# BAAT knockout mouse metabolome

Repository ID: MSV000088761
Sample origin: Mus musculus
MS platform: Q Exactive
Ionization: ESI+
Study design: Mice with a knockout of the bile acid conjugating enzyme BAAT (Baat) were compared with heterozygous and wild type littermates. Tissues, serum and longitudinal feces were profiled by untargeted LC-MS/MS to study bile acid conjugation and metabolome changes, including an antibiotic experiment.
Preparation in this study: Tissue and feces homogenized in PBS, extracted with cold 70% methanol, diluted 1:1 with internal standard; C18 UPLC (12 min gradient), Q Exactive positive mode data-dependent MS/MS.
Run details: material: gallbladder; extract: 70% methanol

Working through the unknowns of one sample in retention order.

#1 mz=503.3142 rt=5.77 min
81.0695 9 C6H9+
107.0853 12 C8H11+
121.1009 11 C9H13+
126.0219 17 C2H8NO3S+
201.1639 12 C15H21+
283.2411 12
307.2402 8 C15H35N2O2S+ (loss of C10H12O4)
325.2519 14 C23H33O+ (loss of C2H14N2O5S)
450.2662 100 C25H40NO4S+ (loss of 2 H2O + NH3)
468.2780 13 C25H42NO5S+ (loss of H2O + NH3)
-> [M+NH4]+ of C25H43NO6S; best candidate, uncertain: CC(CC(=O)NCCS(=O)(=O)O)C1CCC2C3C(O)CC4CC(O)CCC4(C)C3CCC12C. Likely class: Steroids and steroid derivatives. (p = 0.61).
Chance of each structure for C25H43NO6S [M+NH4]+: CC(CC(=O)NCCS(=O)(=O)O)C1CCC2C3C(O)CC4CC(O)CCC4(C)C3CCC12C (0.61) | CC(CC(=O)NCCS(=O)(=O)O)C1CCC2C1C(C)CC1C2C(O)CC2CC(O)CCC21C (0.08) | other (0.31)

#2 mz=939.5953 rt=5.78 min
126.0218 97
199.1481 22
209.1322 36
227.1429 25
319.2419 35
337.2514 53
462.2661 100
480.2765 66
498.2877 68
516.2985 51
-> Unknown.

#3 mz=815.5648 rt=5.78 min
145.1010 24 C11H13+
335.2361 39 C24H31O+
353.2467 97 C24H33O2+
354.2499 59
355.2615 100 C24H35O2+
371.2572 47 C24H35O3+
372.2605 28
373.2722 60 C24H37O3+
389.2677 46 C24H37O4+
390.2709 28
-> Ion formula probably C48H79O10+. This ion alone may not settle the call. (p = 0.62)

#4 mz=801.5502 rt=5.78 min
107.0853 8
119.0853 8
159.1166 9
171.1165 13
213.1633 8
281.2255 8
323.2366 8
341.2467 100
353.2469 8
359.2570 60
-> Low-mass fragments fit 171.1165 C13H15+, 159.1166 C12H15+, 119.0853 C9H11+, 107.0853 C8H11+.

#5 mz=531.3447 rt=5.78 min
119.0854 16 C9H11+
124.0427 67 C3H10NO2S+
126.0218 35 C2H8NO3S+
209.1326 19
227.1422 18 C16H19O+
319.2385 19 C19H31N2O2+
337.2520 40
460.2905 100
478.3071 43
496.2735 17
-> Ion C27H51N2O6S+, likely [M+NH4]+ of C27H47NO6S; structure open. Likely class: Steroids and steroid derivatives. (p = 0.97).
Chance of each structure for C27H47NO6S [M+NH4]+: CC(CCC(=O)NCCS(C)(=O)=O)C1CCC2C3C(O)CC4CC(O)CCC4(C)C3CC(O)C12C (0.45) | other (0.55)

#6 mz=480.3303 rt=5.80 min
105.0698 22 C8H9+
126.0218 100
157.1010 20 C12H13+
159.1166 23 C12H15+
199.1477 20 C15H19+
209.1321 29 C16H17+
319.2412 30 C24H31+ (loss of C3H15NO6)
337.2515 66 C24H33O+ (loss of C3H13NO5)
426.2993 33 C27H40NO3+ (loss of 3 H2O)
462.2659 82
-> Ion formula probably C27H46NO6+. Likely class: Steroids and steroid derivatives. (p = 0.80)

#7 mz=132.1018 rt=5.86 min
69.0698 4
72.0443 18 C3H6NO+ (loss of C3H8O)
86.0963 100 C5H12N+ (loss of CH2O2)
88.0041 9
89.0017 5
97.0095 13
98.0071 6
-> Tentatively Leucine, CC(C)CC(N)C(=O)O or a related isomer (C6H13NO2, [M+H]+). Likely class: Carboxylic acids and derivatives. (p = 0.68).
Chance of each structure for C6H13NO2 [M+H]+: Leucine, CC(C)CC(N)C(=O)O (0.68) | Isoleucine, CCC(C)C(N)C(=O)O (0.04) | other (0.28)

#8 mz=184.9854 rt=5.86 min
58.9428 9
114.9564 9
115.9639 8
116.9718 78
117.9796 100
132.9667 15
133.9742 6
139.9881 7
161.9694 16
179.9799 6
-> Reads as inorganic or metal-containing ion. (p = 0.80)

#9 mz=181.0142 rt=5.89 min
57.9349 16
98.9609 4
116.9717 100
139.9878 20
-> Reads as inorganic or metal-containing ion. (p = 0.80)

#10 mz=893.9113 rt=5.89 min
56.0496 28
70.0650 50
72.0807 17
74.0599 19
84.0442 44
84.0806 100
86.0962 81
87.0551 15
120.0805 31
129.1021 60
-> Low-mass fragments fit 129.1021 C6H13N2O+, 120.0805 C8H10N+, 87.0551 C3H7N2O+, 86.0962 C5H12N+, 84.0806 C5H10N+, 84.0442 C4H6NO+, 74.0599 C3H8NO+, 72.0807 C4H10N+, 70.0650 C4H8N+, 56.0496 C3H6N+. Commonly read as 120.0805 (phenylalanine immonium), 86.0962 (leucine or isoleucine immonium), 84.0806 (lysine or pipecolate immonium), though other structures fit.

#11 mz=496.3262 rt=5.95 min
81.0697 16 C6H9+
107.0854 16 C8H11+
145.1011 20 C11H13+
159.1168 20 C12H15+
253.1943 29 C19H25+
281.2257 23
381.2776 29 C26H37O2+ (loss of CH9NO5)
425.2676 100 C27H37O4+ (loss of H9NO3)
443.2783 42 C27H39O5+ (loss of 2 H2O + NH3)
496.3257 23 C27H46NO7+ precursor
-> Ion C27H46NO7+, likely [M+NH4]+ of C27H42O7; structure open. Likely class: Steroids and steroid derivatives. (p = 0.88).
Chance of each structure for C27H42O7 [M+NH4]+: CC(CC=CC(C(=O)O)C(=O)O)C1CCC2C3C(O)CC4CC(O)CCC4(C)C3CC(O)C12C (in silico) (0.18) | other (0.82)

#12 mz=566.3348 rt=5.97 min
107.0853 25 C8H11+
159.1167 24 C12H15+
253.1951 26 C19H25+
379.2974 29
397.3086 61
415.3192 100
433.3303 88
451.3428 31 C24H51O5S+ (loss of C3HNO4)
469.3531 44 C27H49O6+ (loss of H3NO3S)
486.3787 24 C27H52NO6+ (loss of SO3)
-> Ion formula C27H52NO9S+; adduct and structure open. Likely class: Steroids and steroid derivatives. (p = 0.98)

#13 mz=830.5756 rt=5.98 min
157.1010 7 C12H13+
159.1164 8 C12H15+
197.1320 7 C15H17+
245.1532 7 C16H21O2+
335.2360 9 C24H31O+
353.2464 100 C24H33O2+
371.2570 75 C24H35O3+
389.2675 31 C24H37O4+
407.2782 10 C24H39O5+
424.3047 53 C24H42NO5+
-> Tentatively CC(CCC(=O)O)C1CCC2C3C(O)C(=O)C4CC(O)CCC4(C)C3CCC12C or a related isomer (C24H38O5, [2M+NH4]+). This ion alone may not settle the call. (p = 0.50)

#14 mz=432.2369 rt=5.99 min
69.0334 9 C4H5O+
83.0492 3
93.0697 12 C7H9+
105.0698 100 C8H9+
121.0647 30 C8H9O+
129.0550 3
147.0651 5 C6H11O4+
267.1220 4 C14H19O5+ (loss of C10H15NO)
387.1788 6 C22H27O6+ (loss of C2H7N)
-> Ion formula probably C24H34NO6+. (p = 0.85)

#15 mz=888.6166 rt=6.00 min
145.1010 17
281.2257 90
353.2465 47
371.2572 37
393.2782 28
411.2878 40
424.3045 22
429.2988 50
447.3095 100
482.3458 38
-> Low-mass fragments fit 145.1010 C11H13+.
